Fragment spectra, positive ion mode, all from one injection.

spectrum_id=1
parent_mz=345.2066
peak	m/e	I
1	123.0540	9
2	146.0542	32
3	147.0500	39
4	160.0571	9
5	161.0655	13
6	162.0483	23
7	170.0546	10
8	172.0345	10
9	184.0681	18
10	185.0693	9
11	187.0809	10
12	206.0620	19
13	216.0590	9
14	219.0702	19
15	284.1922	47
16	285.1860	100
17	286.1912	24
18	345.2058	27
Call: Neutral losses: C2H4O2 to 285.1860. Retention time: 7.3 min.

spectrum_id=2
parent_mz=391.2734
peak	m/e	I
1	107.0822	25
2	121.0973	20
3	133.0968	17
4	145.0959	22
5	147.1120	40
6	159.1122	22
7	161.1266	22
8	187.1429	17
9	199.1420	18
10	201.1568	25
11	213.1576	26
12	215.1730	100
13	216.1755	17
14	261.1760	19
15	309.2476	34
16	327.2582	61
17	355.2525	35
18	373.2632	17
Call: Neutral losses: H2O to 373.2632, 2 H2O to 355.2525, CH2O2 + H2O to 327.2582. Fragments with one fitting formula: 147.1120 C6H15N2O2+, 145.0959 C6H13N2O2+. Retention time: 7.4 min.

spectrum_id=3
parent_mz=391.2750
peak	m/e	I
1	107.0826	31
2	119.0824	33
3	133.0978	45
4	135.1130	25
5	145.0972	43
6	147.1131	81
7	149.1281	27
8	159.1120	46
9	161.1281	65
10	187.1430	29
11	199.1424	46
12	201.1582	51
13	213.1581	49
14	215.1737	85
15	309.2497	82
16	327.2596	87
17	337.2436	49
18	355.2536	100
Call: Neutral losses: 2 H2O to 355.2536, 3 H2O to 337.2436, CH2O2 + H2O to 327.2596. Retention time: 7.6 min.

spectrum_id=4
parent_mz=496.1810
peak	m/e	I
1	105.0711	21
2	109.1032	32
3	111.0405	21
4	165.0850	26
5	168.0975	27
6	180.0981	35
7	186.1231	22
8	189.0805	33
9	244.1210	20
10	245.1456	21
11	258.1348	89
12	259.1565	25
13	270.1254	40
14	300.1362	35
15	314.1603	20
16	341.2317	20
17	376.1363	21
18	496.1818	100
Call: Unassigned. Retention time: 7.7 min.

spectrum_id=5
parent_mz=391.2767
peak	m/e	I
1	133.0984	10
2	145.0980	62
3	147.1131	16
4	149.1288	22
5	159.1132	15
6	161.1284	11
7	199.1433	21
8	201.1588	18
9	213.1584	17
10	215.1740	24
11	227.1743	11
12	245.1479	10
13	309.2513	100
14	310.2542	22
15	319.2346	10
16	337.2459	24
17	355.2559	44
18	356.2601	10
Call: Tentative formulas, best first: C19H39N2O6+ (score 0.14, explains 84%). Neutral losses: 2 H2O to 355.2559, 3 H2O to 337.2459. Retention time: 7.8 min.

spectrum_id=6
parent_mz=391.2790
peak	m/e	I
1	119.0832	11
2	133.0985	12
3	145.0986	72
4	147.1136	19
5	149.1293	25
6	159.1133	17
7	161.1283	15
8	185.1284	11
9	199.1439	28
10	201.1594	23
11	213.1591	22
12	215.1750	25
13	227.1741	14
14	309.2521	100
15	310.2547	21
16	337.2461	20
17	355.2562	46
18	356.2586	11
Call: Neutral losses: 2 H2O to 355.2562, 3 H2O to 337.2461. Retention time: 7.9 min.

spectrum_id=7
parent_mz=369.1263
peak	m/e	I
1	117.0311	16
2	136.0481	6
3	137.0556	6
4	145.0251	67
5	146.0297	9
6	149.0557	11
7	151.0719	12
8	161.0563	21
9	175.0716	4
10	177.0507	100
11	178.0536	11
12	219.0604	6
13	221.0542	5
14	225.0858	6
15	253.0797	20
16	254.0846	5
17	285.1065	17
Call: Tentative formulas, best first: C14H22N2NaO8+ (score 0.11, explains 98%). Retention time: 7.9 min.

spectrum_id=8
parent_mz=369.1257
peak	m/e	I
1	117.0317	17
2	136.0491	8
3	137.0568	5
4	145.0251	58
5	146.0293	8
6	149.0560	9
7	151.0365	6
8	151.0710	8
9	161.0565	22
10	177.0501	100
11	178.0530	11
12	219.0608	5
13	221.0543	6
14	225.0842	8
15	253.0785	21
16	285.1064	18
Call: Tentative formulas, best first: C14H22N2NaO8+ (score 0.08, explains 95%). Retention time: 8.0 min.

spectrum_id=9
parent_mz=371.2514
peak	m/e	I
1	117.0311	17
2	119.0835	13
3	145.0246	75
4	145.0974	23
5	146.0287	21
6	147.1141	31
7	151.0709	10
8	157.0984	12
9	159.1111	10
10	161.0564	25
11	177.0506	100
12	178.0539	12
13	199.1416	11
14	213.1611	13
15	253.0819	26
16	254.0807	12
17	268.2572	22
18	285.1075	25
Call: Unassigned. Retention time: 8.0 min.

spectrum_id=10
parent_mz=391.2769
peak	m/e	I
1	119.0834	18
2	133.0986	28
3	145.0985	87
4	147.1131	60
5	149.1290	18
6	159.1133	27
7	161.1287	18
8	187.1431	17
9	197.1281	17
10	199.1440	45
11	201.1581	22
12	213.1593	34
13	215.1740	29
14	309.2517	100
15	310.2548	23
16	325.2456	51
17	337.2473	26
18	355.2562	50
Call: Neutral losses: 2 H2O to 355.2562. Retention time: 8.0 min.

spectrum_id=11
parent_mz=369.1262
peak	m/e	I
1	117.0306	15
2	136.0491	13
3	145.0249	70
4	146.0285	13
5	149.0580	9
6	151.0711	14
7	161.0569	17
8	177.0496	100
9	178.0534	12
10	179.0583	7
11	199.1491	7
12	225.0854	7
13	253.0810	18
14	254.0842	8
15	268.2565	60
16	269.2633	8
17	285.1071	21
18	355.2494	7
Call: Unassigned. Retention time: 8.1 min.

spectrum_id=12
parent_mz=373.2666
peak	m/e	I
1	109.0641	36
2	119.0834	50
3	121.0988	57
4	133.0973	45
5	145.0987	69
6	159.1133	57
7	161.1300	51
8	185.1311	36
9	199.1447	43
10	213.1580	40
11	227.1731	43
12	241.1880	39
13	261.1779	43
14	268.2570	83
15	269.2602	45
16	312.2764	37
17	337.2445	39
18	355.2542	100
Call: Neutral losses: H2O to 355.2542, 2 H2O to 337.2445. Retention time: 8.1 min.

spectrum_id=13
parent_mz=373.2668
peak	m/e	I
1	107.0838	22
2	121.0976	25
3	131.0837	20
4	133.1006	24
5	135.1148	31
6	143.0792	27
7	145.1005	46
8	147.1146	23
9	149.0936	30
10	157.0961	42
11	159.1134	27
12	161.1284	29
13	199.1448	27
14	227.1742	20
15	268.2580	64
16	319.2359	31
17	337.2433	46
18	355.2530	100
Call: Neutral losses: 2 H2O to 337.2433, 3 H2O to 319.2359. Fragments with one fitting formula: 145.1005 C11H13+, 133.1006 C10H13+. Retention time: 8.2 min.

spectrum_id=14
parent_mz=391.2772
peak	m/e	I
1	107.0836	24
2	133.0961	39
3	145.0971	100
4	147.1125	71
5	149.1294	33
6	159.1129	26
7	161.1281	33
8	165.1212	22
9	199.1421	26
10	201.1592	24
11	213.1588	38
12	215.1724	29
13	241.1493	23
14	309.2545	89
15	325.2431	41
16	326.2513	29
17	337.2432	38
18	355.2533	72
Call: Neutral losses: 2 H2O to 355.2533, 3 H2O to 337.2432. Fragments with one fitting formula: 133.0961 C5H13N2O2+. Retention time: 8.2 min.

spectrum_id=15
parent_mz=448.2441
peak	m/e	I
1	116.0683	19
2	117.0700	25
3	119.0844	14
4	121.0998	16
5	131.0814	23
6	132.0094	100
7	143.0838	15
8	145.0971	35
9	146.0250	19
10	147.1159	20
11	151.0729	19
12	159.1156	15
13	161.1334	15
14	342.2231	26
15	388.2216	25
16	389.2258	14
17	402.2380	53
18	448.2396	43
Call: Neutral losses: CH2O2 to 402.2380, C2H4O2 to 388.2216. Fragments with one fitting formula: 117.0700 C9H9+. Retention time: 8.3 min.

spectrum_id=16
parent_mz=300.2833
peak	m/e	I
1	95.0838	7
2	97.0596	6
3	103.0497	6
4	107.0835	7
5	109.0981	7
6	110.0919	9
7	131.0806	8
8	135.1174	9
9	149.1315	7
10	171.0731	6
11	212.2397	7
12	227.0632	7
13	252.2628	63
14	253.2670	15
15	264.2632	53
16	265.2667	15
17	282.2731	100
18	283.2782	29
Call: Neutral losses: H2O to 282.2731, 2 H2O to 264.2632. Retention time: 8.3 min.

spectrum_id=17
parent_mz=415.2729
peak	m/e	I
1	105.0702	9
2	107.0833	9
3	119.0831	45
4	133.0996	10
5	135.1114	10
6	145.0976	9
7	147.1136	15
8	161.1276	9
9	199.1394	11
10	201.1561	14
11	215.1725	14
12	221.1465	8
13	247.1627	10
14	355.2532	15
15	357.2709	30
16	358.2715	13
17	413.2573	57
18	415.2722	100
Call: Neutral losses: C2H4O2 to 355.2532. Fragments with one fitting formula: 135.1114 C5H15N2O2+, 105.0702 C8H9+. Retention time: 8.4 min.

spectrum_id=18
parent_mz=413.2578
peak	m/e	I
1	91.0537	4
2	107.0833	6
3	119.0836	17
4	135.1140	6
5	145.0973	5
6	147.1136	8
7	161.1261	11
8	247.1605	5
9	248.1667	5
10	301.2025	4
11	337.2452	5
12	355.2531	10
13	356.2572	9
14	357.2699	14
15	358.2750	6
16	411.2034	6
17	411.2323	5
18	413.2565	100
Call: Fragments with one fitting formula: 91.0537 C7H7+. Commonly read as 91.0537 (benzyl or tropylium), though other structures fit. Retention time: 8.5 min.

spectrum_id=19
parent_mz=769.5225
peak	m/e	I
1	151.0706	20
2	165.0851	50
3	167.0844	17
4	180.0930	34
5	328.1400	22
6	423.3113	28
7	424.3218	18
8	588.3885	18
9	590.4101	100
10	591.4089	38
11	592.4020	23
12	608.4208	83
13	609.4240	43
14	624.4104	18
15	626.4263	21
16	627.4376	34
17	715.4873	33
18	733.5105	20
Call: Neutral losses: 3 H2O to 715.4873. Retention time: 8.9 min.

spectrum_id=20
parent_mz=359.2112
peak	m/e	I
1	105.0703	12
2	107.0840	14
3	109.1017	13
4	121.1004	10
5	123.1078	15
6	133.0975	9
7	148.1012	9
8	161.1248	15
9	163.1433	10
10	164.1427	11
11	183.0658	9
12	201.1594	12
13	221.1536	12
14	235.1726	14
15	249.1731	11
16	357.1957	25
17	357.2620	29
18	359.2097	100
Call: Fragments with one fitting formula: 109.1017 C8H13+, 105.0703 C8H9+. Retention time: 9.1 min.

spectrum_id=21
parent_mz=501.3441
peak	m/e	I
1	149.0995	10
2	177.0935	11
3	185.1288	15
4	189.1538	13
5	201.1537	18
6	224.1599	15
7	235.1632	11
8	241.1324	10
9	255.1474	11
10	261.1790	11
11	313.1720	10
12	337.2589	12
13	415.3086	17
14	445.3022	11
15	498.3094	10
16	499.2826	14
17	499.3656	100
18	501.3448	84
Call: No confident match or formula. Retention time: 9.3 min.

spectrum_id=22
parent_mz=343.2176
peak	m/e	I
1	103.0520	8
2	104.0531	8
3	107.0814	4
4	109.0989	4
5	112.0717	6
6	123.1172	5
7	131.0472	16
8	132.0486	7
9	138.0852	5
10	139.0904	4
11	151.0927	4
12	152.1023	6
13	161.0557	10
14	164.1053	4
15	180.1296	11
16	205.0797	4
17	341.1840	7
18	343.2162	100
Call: Fragments with one fitting formula: 123.1172 C9H15+. Retention time: 9.3 min.

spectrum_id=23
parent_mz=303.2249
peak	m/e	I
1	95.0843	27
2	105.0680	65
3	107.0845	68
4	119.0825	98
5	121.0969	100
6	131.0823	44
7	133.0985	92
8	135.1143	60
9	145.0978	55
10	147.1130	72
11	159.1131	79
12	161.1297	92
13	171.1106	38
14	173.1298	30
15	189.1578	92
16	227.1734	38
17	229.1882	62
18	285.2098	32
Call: Tentative formulas, best first: C15H31N2O4+ (score 0.13, explains 57%). Retention time: 9.3 min.

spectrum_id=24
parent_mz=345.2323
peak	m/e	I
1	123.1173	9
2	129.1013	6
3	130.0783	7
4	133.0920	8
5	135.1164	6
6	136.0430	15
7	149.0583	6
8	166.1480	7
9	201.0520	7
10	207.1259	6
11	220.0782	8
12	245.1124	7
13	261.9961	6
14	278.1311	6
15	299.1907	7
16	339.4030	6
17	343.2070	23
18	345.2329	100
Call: Neutral losses: C2H6O to 299.1907. Fragments with one fitting formula: 135.1164 C10H15+, 123.1173 C9H15+. Retention time: 9.5 min.

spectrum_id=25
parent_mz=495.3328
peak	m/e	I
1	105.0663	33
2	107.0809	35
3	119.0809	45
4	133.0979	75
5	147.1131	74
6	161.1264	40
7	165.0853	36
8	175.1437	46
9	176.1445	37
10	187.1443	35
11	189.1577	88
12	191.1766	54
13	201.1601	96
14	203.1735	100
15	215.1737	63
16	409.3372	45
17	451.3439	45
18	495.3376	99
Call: Neutral losses: CO2 to 451.3439. Retention time: 9.6 min.

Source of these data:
Organisms in the study include: Homo sapiens, Rattus norvegicus
Mass spectrometer: maXis
Preparation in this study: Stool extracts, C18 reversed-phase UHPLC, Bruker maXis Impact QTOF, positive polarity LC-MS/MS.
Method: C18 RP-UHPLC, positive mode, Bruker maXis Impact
Material: stool
Data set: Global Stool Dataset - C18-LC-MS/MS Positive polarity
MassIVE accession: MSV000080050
